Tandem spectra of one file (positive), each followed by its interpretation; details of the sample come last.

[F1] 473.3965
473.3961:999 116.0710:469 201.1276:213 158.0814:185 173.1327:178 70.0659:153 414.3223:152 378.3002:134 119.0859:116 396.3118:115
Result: By mass alone: 119.0859 C9H11+, 116.0710 C5H10NO2+, 70.0659 C4H8N+. Retention time: 32.6 min.

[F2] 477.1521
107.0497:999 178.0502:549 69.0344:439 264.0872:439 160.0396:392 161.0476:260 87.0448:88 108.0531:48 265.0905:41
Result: By mass alone: 107.0497 C7H7O+, 87.0448 C4H7O2+, 69.0344 C4H5O+. Retention time: 32.6 min.

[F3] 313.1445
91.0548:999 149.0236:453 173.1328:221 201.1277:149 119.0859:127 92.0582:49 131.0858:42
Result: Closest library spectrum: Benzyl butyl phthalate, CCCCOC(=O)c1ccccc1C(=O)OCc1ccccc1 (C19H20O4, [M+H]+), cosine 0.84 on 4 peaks; too weak to name it. By mass alone: 119.0859 C9H11+, 91.0548 C7H7+. Retention time: 32.6 min.

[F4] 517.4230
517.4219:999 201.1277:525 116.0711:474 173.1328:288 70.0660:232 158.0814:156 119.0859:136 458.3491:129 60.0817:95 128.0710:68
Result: By mass alone: 128.0710 C6H10NO2+, 119.0859 C9H11+, 116.0711 C5H10NO2+, 70.0660 C4H8N+, 60.0817 C3H10N+. Retention time: 32.6 min.

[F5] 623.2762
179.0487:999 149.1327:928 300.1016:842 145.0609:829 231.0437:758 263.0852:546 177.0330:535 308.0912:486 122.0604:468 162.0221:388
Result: By mass alone: 145.0609 C5H9N2O3+, 122.0604 C7H8NO+. Retention time: 32.7 min.

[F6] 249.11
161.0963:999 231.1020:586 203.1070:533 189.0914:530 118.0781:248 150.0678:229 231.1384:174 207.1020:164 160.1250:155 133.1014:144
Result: By mass alone: 133.1014 C10H13+. Retention time: 32.7 min.

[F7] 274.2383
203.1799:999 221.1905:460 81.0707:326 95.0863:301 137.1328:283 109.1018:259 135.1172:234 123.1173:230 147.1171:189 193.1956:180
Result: No annotation. Retention time: 32.7 min.

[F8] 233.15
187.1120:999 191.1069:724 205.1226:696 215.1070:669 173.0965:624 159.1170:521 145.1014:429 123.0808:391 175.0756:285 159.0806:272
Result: By mass alone: 123.0808 C8H11O+. Retention time: 32.7 min.

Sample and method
Species: Aspergillus aculeatus
Instrument: Q Exactive
Data set: FAC-MS A terreus
Repository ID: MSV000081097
